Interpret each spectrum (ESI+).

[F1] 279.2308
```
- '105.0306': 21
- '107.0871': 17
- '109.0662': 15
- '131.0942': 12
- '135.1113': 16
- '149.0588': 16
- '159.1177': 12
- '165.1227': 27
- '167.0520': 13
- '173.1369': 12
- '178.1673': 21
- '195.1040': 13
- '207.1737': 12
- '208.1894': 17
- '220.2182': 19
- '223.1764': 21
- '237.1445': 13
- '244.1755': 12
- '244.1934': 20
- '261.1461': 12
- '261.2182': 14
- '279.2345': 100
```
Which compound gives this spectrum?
Ion formula probably C18H31O2+. A better scan would help confirm this. It comes off at 309 s.

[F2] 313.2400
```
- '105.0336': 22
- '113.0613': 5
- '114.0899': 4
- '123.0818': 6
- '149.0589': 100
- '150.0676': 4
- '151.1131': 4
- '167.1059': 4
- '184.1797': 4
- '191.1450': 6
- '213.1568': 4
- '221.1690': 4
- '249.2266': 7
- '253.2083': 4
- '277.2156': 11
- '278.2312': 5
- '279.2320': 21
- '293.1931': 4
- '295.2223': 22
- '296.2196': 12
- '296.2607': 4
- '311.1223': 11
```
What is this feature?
Likely formula C18H32O4 ([M+H]+, ion C18H33O4+). A better scan would help confirm this. It comes off at 310 s.
Peak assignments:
  105.0336 = C7H5O+
  113.0613 = C6H9O2+
  123.0818 = C8H11O+ (loss of C10H22O3)
  149.0589 = C9H9O2+ (loss of C9H24O2)
  167.1059 = C10H15O2+ (loss of C8H18O2)
  277.2156 = C18H29O2+ (loss of 2 H2O)

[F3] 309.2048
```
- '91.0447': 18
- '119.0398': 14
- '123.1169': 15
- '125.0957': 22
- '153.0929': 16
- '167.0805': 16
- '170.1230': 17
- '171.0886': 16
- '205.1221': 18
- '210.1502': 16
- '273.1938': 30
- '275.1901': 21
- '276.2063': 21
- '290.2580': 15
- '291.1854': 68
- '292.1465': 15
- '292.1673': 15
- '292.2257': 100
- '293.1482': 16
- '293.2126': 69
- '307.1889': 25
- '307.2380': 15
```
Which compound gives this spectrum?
Ion formula probably C18H29O4+. A better scan would help confirm this. Much of the strong signal is not assigned to this ion. It comes off at 311 s.

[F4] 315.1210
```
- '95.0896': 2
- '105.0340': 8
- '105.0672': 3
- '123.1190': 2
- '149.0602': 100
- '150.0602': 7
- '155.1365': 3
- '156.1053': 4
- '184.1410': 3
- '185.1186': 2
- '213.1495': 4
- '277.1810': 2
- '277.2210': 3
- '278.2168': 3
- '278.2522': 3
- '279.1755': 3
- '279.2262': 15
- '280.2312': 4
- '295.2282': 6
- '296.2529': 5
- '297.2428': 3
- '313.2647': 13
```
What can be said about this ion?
Likely formula C18H18O5 ([M+H]+, ion C18H19O5+). A better scan would help confirm this. It comes off at 311 s.
Peak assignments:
  105.0340 = C7H5O+
  149.0602 = C9H9O2+ (loss of C9H10O3)
Candidates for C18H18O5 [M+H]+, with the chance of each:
  Diethylene glycol dibenzoate, O=C(OCCOCCOC(=O)c1ccccc1)c1ccccc1 (15%)
  none of these (85%)

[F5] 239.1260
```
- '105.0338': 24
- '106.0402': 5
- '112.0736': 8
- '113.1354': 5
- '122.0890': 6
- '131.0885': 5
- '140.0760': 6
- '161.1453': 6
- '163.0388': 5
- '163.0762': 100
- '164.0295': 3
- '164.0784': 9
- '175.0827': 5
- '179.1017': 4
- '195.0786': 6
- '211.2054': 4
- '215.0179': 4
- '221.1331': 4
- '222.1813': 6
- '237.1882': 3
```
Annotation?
Likely formula C13H18O4 ([M+H]+, ion C13H19O4+). A better scan would help confirm this. It comes off at 312 s.
Peak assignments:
  105.0338 = C7H5O+ (loss of C6H14O3)
  163.0762 = C10H11O2+ (loss of C3H8O2)
Candidates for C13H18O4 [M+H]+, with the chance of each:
  1-(2-hydroxypropoxy)propan-2-yl benzoate, CC(O)COCC(C)OC(=O)c1ccccc1 (17%)
  1-(1-hydroxypropan-2-yloxy)propan-2-yl benzoate, CC(CO)OCC(C)OC(=O)c1ccccc1 (8%)
  2-(2-hydroxypropoxy)propyl benzoate, CC(O)COC(C)COC(=O)c1ccccc1 (8%)
  3-(3-hydroxypropoxy)propyl benzoate, O=C(OCCCOCCCO)c1ccccc1 (5%)
  2-(1-hydroxypropan-2-yloxy)propyl benzoate, CC(CO)OC(C)COC(=O)c1ccccc1 (4%)
  none of these (58%)

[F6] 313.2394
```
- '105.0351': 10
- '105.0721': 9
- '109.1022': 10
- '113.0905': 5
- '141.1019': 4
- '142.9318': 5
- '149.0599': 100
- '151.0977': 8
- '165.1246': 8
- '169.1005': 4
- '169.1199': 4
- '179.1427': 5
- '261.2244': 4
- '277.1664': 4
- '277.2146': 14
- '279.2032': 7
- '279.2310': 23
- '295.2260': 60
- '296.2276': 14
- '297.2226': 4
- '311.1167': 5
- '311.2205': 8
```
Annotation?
Ion formula probably C18H33O4+. A better scan would help confirm this. It comes off at 312 s.
Peak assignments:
  105.0351 = C7H5O+
  109.1022 = C8H13+
  149.0599 = C9H9O2+ (loss of C9H24O2)
  151.0977 = C6H15O4+ (loss of C12H18)
  179.1427 = C12H19O+ (loss of C6H14O3)
  277.2146 = C18H29O2+ (loss of 2 H2O)
  295.2260 = C18H31O3+ (loss of H2O)

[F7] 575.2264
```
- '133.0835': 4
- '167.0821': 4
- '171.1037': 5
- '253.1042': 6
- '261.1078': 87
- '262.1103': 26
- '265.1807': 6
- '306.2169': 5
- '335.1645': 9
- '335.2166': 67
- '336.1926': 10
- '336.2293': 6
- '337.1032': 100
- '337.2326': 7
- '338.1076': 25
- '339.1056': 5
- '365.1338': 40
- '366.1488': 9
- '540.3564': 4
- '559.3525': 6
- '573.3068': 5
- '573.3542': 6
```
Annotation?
Likely formula C31H36O9 ([M+Na]+, ion C31H36NaO9+). A better scan would help confirm this. It comes off at 314 s.
Peak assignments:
  261.1078 = C13H18NaO4+
  265.1807 = C16H25O3+
  337.1032 = C18H18NaO5+
  365.1338 = C20H22NaO5+

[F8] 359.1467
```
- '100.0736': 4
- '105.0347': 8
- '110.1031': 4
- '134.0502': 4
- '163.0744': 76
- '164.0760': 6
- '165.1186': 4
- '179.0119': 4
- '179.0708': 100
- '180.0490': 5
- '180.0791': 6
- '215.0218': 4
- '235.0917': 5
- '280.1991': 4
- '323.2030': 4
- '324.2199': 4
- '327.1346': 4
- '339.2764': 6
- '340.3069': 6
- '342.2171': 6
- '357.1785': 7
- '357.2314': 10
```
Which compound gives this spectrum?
Likely formula C20H22O6 ([M+H]+, ion C20H23O6+). It comes off at 314 s.
Peak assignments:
  105.0347 = C7H5O+
  163.0744 = C10H11O2+ (loss of C10H12O4)
  179.0708 = C10H11O3+ (loss of C10H12O3)

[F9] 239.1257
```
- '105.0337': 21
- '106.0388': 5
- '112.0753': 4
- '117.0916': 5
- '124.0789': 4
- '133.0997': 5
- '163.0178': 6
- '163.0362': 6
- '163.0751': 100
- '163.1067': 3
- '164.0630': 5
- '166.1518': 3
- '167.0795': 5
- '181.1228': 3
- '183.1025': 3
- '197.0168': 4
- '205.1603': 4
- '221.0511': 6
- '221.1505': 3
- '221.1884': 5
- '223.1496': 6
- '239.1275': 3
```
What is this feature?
Likely formula C13H18O4 ([M+H]+, ion C13H19O4+). Likely class: Benzene and substituted derivatives. A better scan would help confirm this. It comes off at 315 s.
Peak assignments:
  105.0337 = C7H5O+ (loss of C6H14O3)
  117.0916 = C6H13O2+ (loss of C7H6O2)
  133.0997 = C10H13+ (loss of C3H6O4)
  163.0751 = C10H11O2+ (loss of C3H8O2)
  239.1275 = C13H19O4+ (precursor)

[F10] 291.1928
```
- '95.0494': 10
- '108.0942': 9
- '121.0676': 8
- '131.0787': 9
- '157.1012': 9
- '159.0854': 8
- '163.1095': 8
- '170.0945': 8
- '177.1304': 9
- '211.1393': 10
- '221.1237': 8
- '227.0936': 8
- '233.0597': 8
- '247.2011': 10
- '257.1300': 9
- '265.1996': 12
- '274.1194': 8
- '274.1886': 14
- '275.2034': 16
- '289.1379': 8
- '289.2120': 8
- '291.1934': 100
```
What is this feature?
The ion is C18H27O3+. A better scan would help confirm this. It comes off at 315 s.

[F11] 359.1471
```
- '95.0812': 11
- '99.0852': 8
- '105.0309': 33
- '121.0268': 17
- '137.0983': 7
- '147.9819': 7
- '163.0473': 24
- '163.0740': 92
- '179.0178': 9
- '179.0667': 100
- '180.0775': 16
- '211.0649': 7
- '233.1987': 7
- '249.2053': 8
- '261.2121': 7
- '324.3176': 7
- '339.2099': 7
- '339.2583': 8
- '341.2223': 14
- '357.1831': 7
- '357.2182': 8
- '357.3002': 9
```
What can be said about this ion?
Ion formula probably C20H23O6+. Much of the strong signal is not assigned to this ion. It comes off at 315 s.

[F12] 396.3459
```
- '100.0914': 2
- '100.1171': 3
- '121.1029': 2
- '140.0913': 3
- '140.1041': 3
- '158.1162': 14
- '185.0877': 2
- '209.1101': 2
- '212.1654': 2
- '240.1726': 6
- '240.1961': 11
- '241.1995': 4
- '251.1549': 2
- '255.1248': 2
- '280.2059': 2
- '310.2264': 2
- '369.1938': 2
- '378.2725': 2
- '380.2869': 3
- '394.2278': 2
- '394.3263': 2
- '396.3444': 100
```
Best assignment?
Ion formula probably C24H46NO3+. It comes off at 315 s.

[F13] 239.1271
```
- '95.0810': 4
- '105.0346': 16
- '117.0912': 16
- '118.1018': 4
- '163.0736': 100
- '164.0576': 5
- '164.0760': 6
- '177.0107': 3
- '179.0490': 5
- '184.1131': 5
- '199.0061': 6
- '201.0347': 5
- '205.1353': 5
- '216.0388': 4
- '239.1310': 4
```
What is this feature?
The ion is C13H19O4+. A better scan would help confirm this. Much of the strong signal is not assigned to this ion. It comes off at 316 s.

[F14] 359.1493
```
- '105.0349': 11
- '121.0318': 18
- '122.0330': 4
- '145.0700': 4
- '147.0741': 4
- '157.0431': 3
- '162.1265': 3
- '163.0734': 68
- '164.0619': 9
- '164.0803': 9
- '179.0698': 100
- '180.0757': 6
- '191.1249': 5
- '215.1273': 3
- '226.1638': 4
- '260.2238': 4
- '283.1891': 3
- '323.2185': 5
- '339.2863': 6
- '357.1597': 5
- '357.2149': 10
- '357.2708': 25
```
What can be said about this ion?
Ion formula probably C20H23O6+. It comes off at 316 s.

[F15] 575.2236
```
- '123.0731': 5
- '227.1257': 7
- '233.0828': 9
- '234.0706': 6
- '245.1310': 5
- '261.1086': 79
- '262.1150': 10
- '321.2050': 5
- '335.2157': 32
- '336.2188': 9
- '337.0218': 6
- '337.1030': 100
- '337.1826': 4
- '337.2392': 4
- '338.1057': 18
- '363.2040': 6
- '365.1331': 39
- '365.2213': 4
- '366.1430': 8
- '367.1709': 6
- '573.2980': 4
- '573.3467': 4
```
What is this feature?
Likely formula C31H36O9 ([M+Na]+, ion C31H36NaO9+). It comes off at 317 s.
Peak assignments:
  233.0828 = C13H13O4+
  261.1086 = C13H18NaO4+
  337.1030 = C18H18NaO5+
  365.1331 = C20H22NaO5+

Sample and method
Species: Homo sapiens
Instrument: maXis
Extract: 80% methanol
Treatment: decomposition of donor body outdoors
Material: skin swab
Method: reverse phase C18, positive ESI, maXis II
Clinical group: deceased
Project: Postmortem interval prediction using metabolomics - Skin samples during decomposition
